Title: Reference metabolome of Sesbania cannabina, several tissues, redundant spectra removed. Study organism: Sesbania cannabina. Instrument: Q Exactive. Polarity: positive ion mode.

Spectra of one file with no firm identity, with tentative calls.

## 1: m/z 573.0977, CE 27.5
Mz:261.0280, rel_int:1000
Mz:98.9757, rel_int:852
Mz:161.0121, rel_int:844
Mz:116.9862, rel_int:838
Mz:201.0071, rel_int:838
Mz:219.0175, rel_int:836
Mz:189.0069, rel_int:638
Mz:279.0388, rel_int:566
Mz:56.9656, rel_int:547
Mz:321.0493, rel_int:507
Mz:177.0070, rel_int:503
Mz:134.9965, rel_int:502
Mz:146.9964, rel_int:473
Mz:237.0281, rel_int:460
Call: No formula scored well. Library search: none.

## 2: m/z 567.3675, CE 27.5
Mz:567.3693, rel_int:1000, ann:precursor
Mz:95.0861, rel_int:743, ann:C7H11+
Mz:107.0859, rel_int:701, ann:C8H11+
Mz:81.0705, rel_int:610, ann:C6H9+
Mz:189.1638, rel_int:606, ann:C14H21+
Mz:145.1012, rel_int:600, ann:C11H13+
Mz:187.1482, rel_int:597, ann:C14H19+
Mz:163.1481, rel_int:592, ann:C12H19+
Mz:119.0858, rel_int:561, ann:C9H11+
Mz:93.0704, rel_int:542, ann:C7H9+
Mz:105.0702, rel_int:519, ann:C8H9+
Mz:121.1014, rel_int:472, ann:C9H13+
Mz:109.1015, rel_int:458, ann:C8H13+
Mz:133.1012, rel_int:449, ann:C10H13+
Call: Ion formula probably C35H51O6+. Estimated probability 0.78.

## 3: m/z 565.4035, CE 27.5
Mz:565.4041, rel_int:1000, ann:precursor
Mz:119.0858, rel_int:570, ann:C9H11+
Mz:105.0703, rel_int:452, ann:C8H9+
Mz:121.1013, rel_int:440, ann:C9H13+
Mz:157.1012, rel_int:359, ann:C12H13+
Mz:93.0704, rel_int:349, ann:C7H9+
Mz:145.1012, rel_int:346, ann:C11H13+
Mz:133.1013, rel_int:319, ann:C10H13+
Mz:91.0548, rel_int:277, ann:C7H7+
Mz:143.0856, rel_int:246, ann:C11H11+
Mz:107.0860, rel_int:241, ann:C8H11+
Mz:171.1170, rel_int:231, ann:C13H15+
Mz:81.0705, rel_int:225, ann:C6H9+
Mz:79.0549, rel_int:206, ann:C6H7+
Call: Tentatively CC(C#CC1=C(C)CC(O)CC1(C)C)=CC=CC(C)=CC=CC=C(C)C=CC=C(C)C#CC1C(C)=CC(O)CC1(C)C or a related isomer (C40H52O2, [M+H]+). Likely class: Prenol lipids. Estimated probability 0.51.
Structure candidates, most likely first: violaxanthin, CC(C=CC=C(C)C=CC12OC1(C)CC(O)CC2(C)C)=CC=CC=C(C)C=CC=C(C)C=CC12OC1(C)CC(O)CC2(C)C as [M+H-2H2O]+ (0.05) | CC(C#CC1=C(C)CC(O)CC1(C)C)=CC=CC(C)=CC=CC=C(C)C=CC=C(C)C#CC1C(C)=CC(O)CC1(C)C as [M+H]+ (0.05) | something else (0.90)

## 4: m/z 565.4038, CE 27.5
Mz:565.4040, rel_int:1000, ann:precursor
Mz:119.0857, rel_int:615, ann:C9H11+
Mz:105.0703, rel_int:577, ann:C8H9+
Mz:121.1014, rel_int:433, ann:C9H13+
Mz:157.1013, rel_int:404, ann:C12H13+
Mz:93.0704, rel_int:401, ann:C7H9+
Mz:145.1012, rel_int:391, ann:C11H13+
Mz:91.0548, rel_int:371, ann:C7H7+
Mz:133.1014, rel_int:349, ann:C10H13+
Mz:221.1541, rel_int:341, ann:C14H21O2+
Mz:107.0860, rel_int:329, ann:C8H11+
Mz:95.0861, rel_int:300, ann:C7H11+
Mz:143.0855, rel_int:299, ann:C11H11+
Mz:81.0705, rel_int:269, ann:C6H9+
Call: Tentatively CC(C#CC1=C(C)CC(O)CC1(C)C)=CC=CC(C)=CC=CC=C(C)C=CC=C(C)C#CC1C(C)=CC(O)CC1(C)C or a related isomer (C40H52O2, [M+H]+). Estimated probability 0.51.
Structure candidates, most likely first: violaxanthin, CC(C=CC=C(C)C=CC12OC1(C)CC(O)CC2(C)C)=CC=CC=C(C)C=CC=C(C)C=CC12OC1(C)CC(O)CC2(C)C as [M+H-2H2O]+ (0.05) | CC(C#CC1=C(C)CC(O)CC1(C)C)=CC=CC(C)=CC=CC=C(C)C=CC=C(C)C#CC1C(C)=CC(O)CC1(C)C as [M+H]+ (0.05) | something else (0.90)

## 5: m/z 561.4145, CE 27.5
Mz:81.0705, rel_int:1000, ann:C6H9+
Mz:67.0550, rel_int:838, ann:C5H7+
Mz:93.0704, rel_int:617, ann:C7H9+
Mz:91.0547, rel_int:589, ann:C7H7+
Mz:79.0549, rel_int:584, ann:C6H7+
Mz:561.4148, rel_int:561, ann:precursor
Mz:71.0499, rel_int:536, ann:C4H7O+
Mz:95.0860, rel_int:358, ann:C7H11+
Mz:107.0859, rel_int:328, ann:C8H11+
Mz:105.0702, rel_int:304, ann:C8H9+
Mz:133.1012, rel_int:294, ann:C10H13+
Mz:121.1014, rel_int:232, ann:C9H13+
Mz:55.0551, rel_int:230, ann:C4H7+
Mz:517.3888, rel_int:204, ann:C32H53O5+ (loss of C2H4O)
Call: Ion formula probably C34H57O6+. Estimated probability 0.59.

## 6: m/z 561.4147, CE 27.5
Mz:81.0705, rel_int:1000, ann:C6H9+
Mz:67.0550, rel_int:918, ann:C5H7+
Mz:93.0704, rel_int:759, ann:C7H9+
Mz:91.0547, rel_int:646, ann:C7H7+
Mz:79.0549, rel_int:641, ann:C6H7+
Mz:71.0499, rel_int:631, ann:C4H7O+
Mz:561.4155, rel_int:592, ann:precursor
Mz:95.0860, rel_int:437, ann:C7H11+
Mz:107.0859, rel_int:373, ann:C8H11+
Mz:133.1012, rel_int:369, ann:C10H13+
Mz:105.0703, rel_int:364, ann:C8H9+
Mz:517.3882, rel_int:287, ann:C32H53O5+ (loss of C2H4O)
Mz:121.1015, rel_int:249, ann:C9H13+
Mz:55.0551, rel_int:210, ann:C4H7+
Call: Ion formula probably C34H57O6+. Estimated probability 0.59.

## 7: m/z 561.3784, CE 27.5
Mz:67.0551, rel_int:1000, ann:C5H7+
Mz:81.0706, rel_int:902, ann:C6H9+
Mz:79.0549, rel_int:890, ann:C6H7+
Mz:93.0704, rel_int:848, ann:C7H9+
Mz:95.0861, rel_int:617, ann:C7H11+
Mz:561.3795, rel_int:576, ann:precursor
Mz:91.0548, rel_int:538, ann:C7H7+
Mz:283.1537, rel_int:533, ann:C15H23O5+
Mz:121.1016, rel_int:500, ann:C9H13+
Mz:107.0860, rel_int:467, ann:C8H11+
Mz:111.0444, rel_int:437, ann:C6H7O2+
Mz:163.1120, rel_int:375, ann:C11H15O+
Mz:135.1171, rel_int:370, ann:C10H15+
Mz:83.0498, rel_int:353, ann:C5H7O+
Call: Likely formula C33H52O7 ([M+H]+, ion C33H53O7+). Estimated probability 0.74.

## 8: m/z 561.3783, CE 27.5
Mz:67.0550, rel_int:1000, ann:C5H7+
Mz:93.0704, rel_int:940, ann:C7H9+
Mz:79.0549, rel_int:883, ann:C6H7+
Mz:81.0705, rel_int:855, ann:C6H9+
Mz:91.0547, rel_int:584, ann:C7H7+
Mz:95.0860, rel_int:553, ann:C7H11+
Mz:561.3790, rel_int:550, ann:precursor
Mz:107.0859, rel_int:482, ann:C8H11+
Mz:121.1014, rel_int:481, ann:C9H13+
Mz:135.1168, rel_int:385, ann:C10H15+
Mz:163.1118, rel_int:373, ann:C11H15O+
Mz:145.1011, rel_int:363, ann:C11H13+
Mz:105.0703, rel_int:336, ann:C8H9+
Mz:111.0443, rel_int:336, ann:C6H7O2+
Call: Likely formula C33H52O7 ([M+H]+, ion C33H53O7+). Estimated probability 0.75.

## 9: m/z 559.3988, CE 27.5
Mz:93.0704, rel_int:1000, ann:C7H9+
Mz:81.0705, rel_int:908, ann:C6H9+
Mz:79.0549, rel_int:900, ann:C6H7+
Mz:67.0550, rel_int:841, ann:C5H7+
Mz:91.0548, rel_int:607, ann:C7H7+
Mz:541.3892, rel_int:548, ann:C34H53O5+ (loss of H2O)
Mz:95.0859, rel_int:540, ann:C7H11+
Mz:105.0700, rel_int:455, ann:C8H9+
Mz:119.0855, rel_int:362, ann:C9H11+
Mz:69.0706, rel_int:333, ann:C5H9+
Mz:107.0858, rel_int:329, ann:C8H11+
Mz:147.1170, rel_int:321, ann:C11H15+
Mz:55.0550, rel_int:274, ann:C4H7+
Mz:133.1013, rel_int:266, ann:C10H13+
Call: Ion formula probably C34H55O6+. Estimated probability 0.81.

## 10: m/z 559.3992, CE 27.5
Mz:79.0549, rel_int:1000, ann:C6H7+
Mz:67.0551, rel_int:935, ann:C5H7+
Mz:93.0704, rel_int:886, ann:C7H9+
Mz:81.0705, rel_int:798, ann:C6H9+
Mz:95.0860, rel_int:651, ann:C7H11+
Mz:541.3898, rel_int:637, ann:C34H53O5+ (loss of H2O)
Mz:91.0548, rel_int:564, ann:C7H7+
Mz:105.0703, rel_int:474, ann:C8H9+
Mz:107.0859, rel_int:357, ann:C8H11+
Mz:281.1747, rel_int:341, ann:C16H25O4+
Mz:147.1170, rel_int:316, ann:C11H15+
Mz:171.1167, rel_int:295, ann:C13H15+
Mz:119.0861, rel_int:292, ann:C9H11+
Mz:55.0551, rel_int:279, ann:C4H7+
Call: Ion formula probably C34H55O6+. Estimated probability 0.81.

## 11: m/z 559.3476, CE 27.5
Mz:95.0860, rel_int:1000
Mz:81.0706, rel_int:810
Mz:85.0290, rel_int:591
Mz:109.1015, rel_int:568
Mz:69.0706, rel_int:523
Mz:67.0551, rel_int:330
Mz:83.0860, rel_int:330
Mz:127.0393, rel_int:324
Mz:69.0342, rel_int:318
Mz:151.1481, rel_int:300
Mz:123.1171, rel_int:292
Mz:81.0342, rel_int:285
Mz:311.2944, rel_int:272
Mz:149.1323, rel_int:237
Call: By mass alone: 151.1481 C11H19+, 149.1323 C11H17+, 127.0393 C6H7O3+, 123.1171 C9H15+, 109.1015 C8H13+, 95.0860 C7H11+, 85.0290 C4H5O2+, 83.0860 C6H11+. No formula scored well. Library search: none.

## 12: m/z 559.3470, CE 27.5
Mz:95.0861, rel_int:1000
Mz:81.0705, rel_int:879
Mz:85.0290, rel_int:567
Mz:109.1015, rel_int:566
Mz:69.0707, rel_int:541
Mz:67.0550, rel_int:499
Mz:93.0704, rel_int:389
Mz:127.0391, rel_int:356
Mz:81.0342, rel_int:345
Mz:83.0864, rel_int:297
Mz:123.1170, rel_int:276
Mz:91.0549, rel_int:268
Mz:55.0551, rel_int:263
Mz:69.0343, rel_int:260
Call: By mass alone: 127.0391 C6H7O3+, 123.1170 C9H15+, 109.1015 C8H13+, 95.0861 C7H11+, 93.0704 C7H9+, 85.0290 C4H5O2+. No formula scored well. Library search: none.

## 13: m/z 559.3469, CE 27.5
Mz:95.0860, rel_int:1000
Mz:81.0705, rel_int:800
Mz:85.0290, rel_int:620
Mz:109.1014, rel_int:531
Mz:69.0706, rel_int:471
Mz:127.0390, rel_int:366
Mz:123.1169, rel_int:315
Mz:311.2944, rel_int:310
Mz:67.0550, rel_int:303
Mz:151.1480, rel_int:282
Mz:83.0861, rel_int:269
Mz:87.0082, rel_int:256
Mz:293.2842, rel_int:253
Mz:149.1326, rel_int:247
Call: Formula candidates: C29H51O10+, score 0.66. If right, neutral C29H50O10, [M+H]+. If C29H51O10+: assigned ions: 311.2944 C20H39O2+, 293.2842 C20H37O+, 151.1480 C11H19+, 149.1326 C11H17+, 127.0390 C6H7O3+, 123.1169 C9H15+, 109.1014 C8H13+, 95.0860 C7H11+, 87.0082 C3H3O3+, 85.0290 C4H5O2+, 83.0861 C6H11+, 81.0705 C6H9+, 69.0706 C5H9+, 67.0550 C5H7+. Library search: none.

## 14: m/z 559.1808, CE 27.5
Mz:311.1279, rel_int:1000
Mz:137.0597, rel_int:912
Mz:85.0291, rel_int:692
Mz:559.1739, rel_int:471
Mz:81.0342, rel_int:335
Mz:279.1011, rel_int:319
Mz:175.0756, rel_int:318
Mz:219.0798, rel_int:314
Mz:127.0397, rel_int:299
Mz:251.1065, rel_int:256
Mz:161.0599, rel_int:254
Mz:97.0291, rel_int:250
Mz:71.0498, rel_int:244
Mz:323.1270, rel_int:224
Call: By mass alone: 71.0498 C4H7O+. No formula scored well. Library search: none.

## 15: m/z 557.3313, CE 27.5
Mz:81.0705, rel_int:1000, ann:C6H9+
Mz:95.0861, rel_int:714, ann:C7H11+
Mz:85.0291, rel_int:686, ann:C4H5O2+
Mz:69.0707, rel_int:642, ann:C5H9+
Mz:127.0390, rel_int:619, ann:C6H7O3+
Mz:69.0343, rel_int:609, ann:C4H5O+
Mz:109.1016, rel_int:556, ann:C8H13+
Mz:93.0705, rel_int:516, ann:C7H9+
Mz:81.0342, rel_int:512, ann:C5H5O+
Mz:105.0703, rel_int:474, ann:C8H9+
Mz:67.0550, rel_int:473, ann:C5H7+
Mz:291.2694, rel_int:473, ann:C20H35O+
Mz:109.0289, rel_int:434, ann:C6H5O2+
Mz:107.0862, rel_int:416, ann:C8H11+
Call: Likely formula C29H48O10 ([M+H]+, ion C29H49O10+). Estimated probability 0.86.

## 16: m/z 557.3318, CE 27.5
Mz:291.2683, rel_int:1000, ann:C20H35O+
Mz:83.0498, rel_int:471, ann:C5H7O+
Mz:81.0706, rel_int:394, ann:C6H9+
Mz:55.0551, rel_int:383, ann:C4H7+
Mz:69.0707, rel_int:365, ann:C5H9+
Mz:95.0861, rel_int:333, ann:C7H11+
Mz:109.1016, rel_int:227, ann:C8H13+
Mz:83.0863, rel_int:199, ann:C6H11+
Mz:111.0808, rel_int:174, ann:C7H11O+
Mz:67.0550, rel_int:147, ann:C5H7+
Mz:123.1172, rel_int:146, ann:C9H15+
Mz:85.0290, rel_int:136, ann:C4H5O2+
Mz:93.0704, rel_int:130, ann:C7H9+
Mz:137.1325, rel_int:126, ann:C10H17+
Call: Likely formula C29H48O10 ([M+H]+, ion C29H49O10+). Estimated probability 0.85.

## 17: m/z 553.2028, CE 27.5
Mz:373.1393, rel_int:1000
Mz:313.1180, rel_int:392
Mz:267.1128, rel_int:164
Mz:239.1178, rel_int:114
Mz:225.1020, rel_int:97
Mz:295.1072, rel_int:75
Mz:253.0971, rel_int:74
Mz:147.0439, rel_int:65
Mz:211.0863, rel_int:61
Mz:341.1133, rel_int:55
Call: Neutral losses: C6H12O6 to 373.1393. Formula candidates: C25H33N2O12+, score 0.49. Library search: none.

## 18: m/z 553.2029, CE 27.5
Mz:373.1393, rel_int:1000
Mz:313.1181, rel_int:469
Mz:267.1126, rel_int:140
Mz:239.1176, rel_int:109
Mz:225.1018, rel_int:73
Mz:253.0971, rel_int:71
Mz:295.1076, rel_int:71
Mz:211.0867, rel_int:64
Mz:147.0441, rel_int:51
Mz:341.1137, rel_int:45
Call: Neutral losses: C6H12O6 to 373.1393. Formula candidates: C25H33N2O12+, score 0.57. If C25H33N2O12+: fragment formulas: 373.1393 C19H21N2O6+, 341.1137 C18H17N2O5+, 313.1181 C17H17N2O4+, 295.1076 C17H15N2O3+, 267.1126 C16H15N2O2+, 253.0971 C15H13N2O2+, 239.1176 C15H15N2O+, 225.1018 C14H13N2O+, 211.0867 C13H11N2O+, 147.0441 C9H7O2+. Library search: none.

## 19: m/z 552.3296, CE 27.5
Mz:184.0733, rel_int:1000, ann:C5H15NO4P+
Mz:86.0970, rel_int:325, ann:C5H12N+
Mz:125.0000, rel_int:239, ann:C2H6O4P+
Mz:104.1074, rel_int:75, ann:C5H14NO+
Mz:60.0816, rel_int:70, ann:C3H10N+
Call: A weak lead: LPC 18:2;O2, C26H50NO9P, [M+H]+. Estimated probability 0.89.

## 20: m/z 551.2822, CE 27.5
Mz:551.2826, rel_int:1000, ann:precursor
Mz:389.2288, rel_int:25, ann:C21H34NaO5+
Mz:259.0796, rel_int:15, ann:C9H16NaO7+
Mz:81.0705, rel_int:8, ann:C6H9+
Mz:371.2206, rel_int:6, ann:C21H32NaO4+
Mz:410.1113, rel_int:6
Mz:419.4043, rel_int:6
Mz:464.5011, rel_int:6
Mz:98.9488, rel_int:5
Mz:167.1728, rel_int:5
Mz:240.7953, rel_int:5
Call: Ion formula probably C27H44NaO10+. Estimated probability 0.76.
Structure candidates for C27H44O10 [M+Na]+, most likely first: CCC=CCC1C(=O)C=CC1CCCCCCCC(=O)OCC(O)COC1OC(CO)C(O)C(O)C1O (0.42) | CCC=CCC1C(=O)C=CC1CCCCCCCC(=O)OC(CO)COC1OC(CO)C(O)C(O)C1O (in silico) (0.03) | something else (0.55)

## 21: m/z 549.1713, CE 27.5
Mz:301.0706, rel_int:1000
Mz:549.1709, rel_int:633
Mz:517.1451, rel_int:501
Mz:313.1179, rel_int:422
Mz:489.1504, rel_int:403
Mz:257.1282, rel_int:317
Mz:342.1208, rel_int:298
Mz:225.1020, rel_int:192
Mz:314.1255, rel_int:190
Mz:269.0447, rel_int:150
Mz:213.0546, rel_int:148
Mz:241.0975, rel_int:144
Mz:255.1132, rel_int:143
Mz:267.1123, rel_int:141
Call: Neutral losses: CH4O to 517.1451, C2H4O2 to 489.1504. Formula candidates: C25H29N2O12+, score 0.55. If C25H29N2O12+: fragment formulas: 517.1451 C24H25N2O11+, 489.1504 C23H25N2O10+, 313.1179 C17H17N2O4+, 301.0706 C16H13O6+, 269.0447 C15H9O5+, 267.1123 C16H15N2O2+, 257.1282 C15H17N2O2+, 255.1132 C15H15N2O2+, 241.0975 C14H13N2O2+, 225.1020 C14H13N2O+, 213.0546 C13H9O3+. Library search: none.

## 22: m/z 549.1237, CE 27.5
Mz:301.0703, rel_int:1000, ann:C16H13O6+
Mz:286.0469, rel_int:136, ann:C15H10O6+•
Mz:137.0596, rel_int:88, ann:C8H9O2+
Mz:241.0490, rel_int:70, ann:C14H9O4+
Mz:153.0182, rel_int:68, ann:C7H5O4+
Mz:85.0290, rel_int:62, ann:C4H5O2+
Mz:269.0446, rel_int:62, ann:C15H9O5+
Mz:274.0894, rel_int:57
Mz:517.1872, rel_int:54
Mz:100.1126, rel_int:47
Mz:229.0493, rel_int:42, ann:C13H9O4+
Mz:167.0703, rel_int:41, ann:C9H11O3+
Mz:81.0705, rel_int:40, ann:C6H9+
Call: Tentatively COc1ccc(-c2coc3cc(OC4OC(COC(=O)CC(=O)O)C(O)C(O)C4O)cc(O)c3c2=O)cc1O or a related isomer (C25H24O14, [M+H]+). Estimated probability 0.52.

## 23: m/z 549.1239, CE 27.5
Mz:301.0706, rel_int:1000, ann:C16H13O6+
Mz:286.0472, rel_int:160, ann:C15H10O6+•
Mz:269.0445, rel_int:137, ann:C15H9O5+
Mz:241.0496, rel_int:88, ann:C14H9O4+
Mz:153.0182, rel_int:67, ann:C7H5O4+
Mz:229.0494, rel_int:44, ann:C13H9O4+
Mz:137.0599, rel_int:42, ann:C8H9O2+
Call: Tentatively COc1ccc(-c2coc3cc(OC4OC(COC(=O)CC(=O)O)C(O)C(O)C4O)cc(O)c3c2=O)cc1O or a related isomer (C25H24O14, [M+H]+). Estimated probability 0.52.

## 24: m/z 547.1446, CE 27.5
Mz:299.0912, rel_int:1000, ann:C17H15O5+
Mz:284.0678, rel_int:483, ann:C16H12O5+•
Call: Tentatively 6''-O-Malonylwistin, COc1ccc(-c2coc3cc(OC4OC(COC(=O)CC(=O)O)C(O)C(O)C4O)c(OC)cc3c2=O)cc1 or a related isomer (C26H26O13, [M+H]+). Likely class: Isoflavonoids. Estimated probability 0.60.
Structure candidates for C26H26O13 [M+H]+, most likely first: 6''-O-Malonylwistin, COc1ccc(-c2coc3cc(OC4OC(COC(=O)CC(=O)O)C(O)C(O)C4O)c(OC)cc3c2=O)cc1 (0.60) | something else (0.40)

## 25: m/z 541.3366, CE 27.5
Mz:95.0860, rel_int:1000, ann:C7H11+
Mz:81.0705, rel_int:929, ann:C6H9+
Mz:109.1014, rel_int:530, ann:C8H13+
Mz:85.0290, rel_int:513, ann:C4H5O2+
Mz:69.0706, rel_int:473, ann:C5H9+
Mz:93.0703, rel_int:466, ann:C7H9+
Mz:69.0343, rel_int:432, ann:C4H5O+
Mz:107.0858, rel_int:409, ann:C8H11+
Mz:149.1325, rel_int:375, ann:C11H17+
Mz:67.0550, rel_int:374, ann:C5H7+
Mz:123.1169, rel_int:313, ann:C9H15+
Mz:105.0702, rel_int:295, ann:C8H9+
Mz:127.0391, rel_int:289, ann:C6H7O3+
Mz:121.1014, rel_int:284, ann:C9H13+
Call: Likely formula C29H48O9 ([M+H]+, ion C29H49O9+). Estimated probability 0.87.

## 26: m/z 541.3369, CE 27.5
Mz:85.0290, rel_int:1000, ann:C4H5O2+
Mz:95.0860, rel_int:823, ann:C7H11+
Mz:127.0390, rel_int:803, ann:C6H7O3+
Mz:81.0705, rel_int:756, ann:C6H9+
Mz:69.0343, rel_int:549, ann:C4H5O+
Mz:81.0342, rel_int:460, ann:C5H5O+
Mz:109.1015, rel_int:434, ann:C8H13+
Mz:109.0287, rel_int:419, ann:C6H5O2+
Mz:69.0706, rel_int:327, ann:C5H9+
Mz:107.0860, rel_int:322, ann:C8H11+
Mz:93.0703, rel_int:317, ann:C7H9+
Mz:67.0550, rel_int:310, ann:C5H7+
Mz:87.0082, rel_int:297, ann:C3H3O3+
Mz:97.0290, rel_int:285, ann:C5H5O2+
Call: Likely formula C29H48O9 ([M+H]+, ion C29H49O9+). Estimated probability 0.88.

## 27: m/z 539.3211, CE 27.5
Mz:95.0860, rel_int:1000, ann:C7H11+
Mz:81.0705, rel_int:872, ann:C6H9+
Mz:69.0342, rel_int:674, ann:C4H5O+
Mz:93.0704, rel_int:621, ann:C7H9+
Mz:107.0859, rel_int:489, ann:C8H11+
Mz:109.1015, rel_int:465, ann:C8H13+
Mz:67.0550, rel_int:457, ann:C5H7+
Mz:105.0702, rel_int:403, ann:C8H9+
Mz:119.0857, rel_int:386, ann:C9H11+
Mz:133.1013, rel_int:362, ann:C10H13+
Mz:85.0290, rel_int:361, ann:C4H5O2+
Mz:81.0341, rel_int:352, ann:C5H5O+
Mz:69.0706, rel_int:345, ann:C5H9+
Mz:121.1014, rel_int:341, ann:C9H13+
Call: Ion formula probably C29H47O9+. Estimated probability 0.78.

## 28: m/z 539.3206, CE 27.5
Mz:95.0861, rel_int:1000, ann:C7H11+
Mz:81.0705, rel_int:695, ann:C6H9+
Mz:93.0704, rel_int:517, ann:C7H9+
Mz:109.1015, rel_int:504, ann:C8H13+
Mz:105.0703, rel_int:494, ann:C8H9+
Mz:107.0860, rel_int:449, ann:C8H11+
Mz:69.0343, rel_int:413, ann:C4H5O+
Mz:85.0290, rel_int:405, ann:C4H5O2+
Mz:69.0707, rel_int:399, ann:C5H9+
Mz:67.0550, rel_int:391, ann:C5H7+
Mz:81.0341, rel_int:346, ann:C5H5O+
Mz:127.0391, rel_int:344, ann:C6H7O3+
Mz:121.1016, rel_int:326, ann:C9H13+
Mz:149.1326, rel_int:311, ann:C11H17+
Call: Likely formula C29H46O9 ([M+H]+, ion C29H47O9+). Estimated probability 0.79.

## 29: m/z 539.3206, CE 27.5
Mz:95.0861, rel_int:1000, ann:C7H11+
Mz:81.0705, rel_int:695, ann:C6H9+
Mz:93.0704, rel_int:517, ann:C7H9+
Mz:109.1015, rel_int:504, ann:C8H13+
Mz:105.0703, rel_int:494, ann:C8H9+
Mz:107.0860, rel_int:449, ann:C8H11+
Mz:69.0343, rel_int:413, ann:C4H5O+
Mz:85.0290, rel_int:405, ann:C4H5O2+
Mz:69.0707, rel_int:399, ann:C5H9+
Mz:67.0550, rel_int:391, ann:C5H7+
Mz:81.0341, rel_int:346, ann:C5H5O+
Mz:127.0391, rel_int:344, ann:C6H7O3+
Mz:121.1016, rel_int:326, ann:C9H13+
Mz:149.1326, rel_int:311, ann:C11H17+
Call: Likely formula C29H46O9 ([M+H]+, ion C29H47O9+). Estimated probability 0.79.
